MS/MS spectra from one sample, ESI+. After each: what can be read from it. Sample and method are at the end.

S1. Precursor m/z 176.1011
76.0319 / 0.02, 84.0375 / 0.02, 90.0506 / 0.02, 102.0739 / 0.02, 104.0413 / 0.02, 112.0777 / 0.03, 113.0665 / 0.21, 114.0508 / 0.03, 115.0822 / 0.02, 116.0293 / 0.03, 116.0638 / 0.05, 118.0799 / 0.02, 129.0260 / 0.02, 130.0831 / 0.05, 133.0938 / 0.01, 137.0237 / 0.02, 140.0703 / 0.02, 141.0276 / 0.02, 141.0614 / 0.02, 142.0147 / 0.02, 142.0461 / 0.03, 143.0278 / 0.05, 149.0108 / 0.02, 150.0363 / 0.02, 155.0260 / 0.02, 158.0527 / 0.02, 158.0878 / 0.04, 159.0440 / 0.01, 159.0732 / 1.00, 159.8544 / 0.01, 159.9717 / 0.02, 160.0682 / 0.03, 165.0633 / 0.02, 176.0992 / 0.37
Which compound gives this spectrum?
Tentative composition C6H14N3O3+. A better scan would help confirm this. Elutes at 0.3 min.

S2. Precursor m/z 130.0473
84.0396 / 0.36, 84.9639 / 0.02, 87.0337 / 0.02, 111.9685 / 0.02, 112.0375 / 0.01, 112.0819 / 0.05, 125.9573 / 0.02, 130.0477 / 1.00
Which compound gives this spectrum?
Composition C3H9NNaO3+; not identified further. A better scan would help confirm this. Elutes at 0.3 min.

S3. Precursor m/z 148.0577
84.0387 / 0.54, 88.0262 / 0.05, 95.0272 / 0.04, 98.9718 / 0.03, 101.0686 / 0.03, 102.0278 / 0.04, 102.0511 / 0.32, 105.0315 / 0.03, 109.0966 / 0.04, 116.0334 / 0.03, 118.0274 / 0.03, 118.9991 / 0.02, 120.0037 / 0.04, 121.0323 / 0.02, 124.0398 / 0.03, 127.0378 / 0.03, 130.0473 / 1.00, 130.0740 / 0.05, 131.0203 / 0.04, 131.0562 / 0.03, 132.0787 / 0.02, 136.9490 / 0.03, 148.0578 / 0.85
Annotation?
Tentative composition C3H11NNaO4+. This ion alone may not settle the call. Elutes at 0.3 min.
Assigned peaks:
  148.0578 precursor
  130.0473 C3H9NNaO3+

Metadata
Source: Homo sapiens
Mass spectrometer: maXis
Clinical group: healthy
Material: skin
Study: DrugMetabolism
Keywords: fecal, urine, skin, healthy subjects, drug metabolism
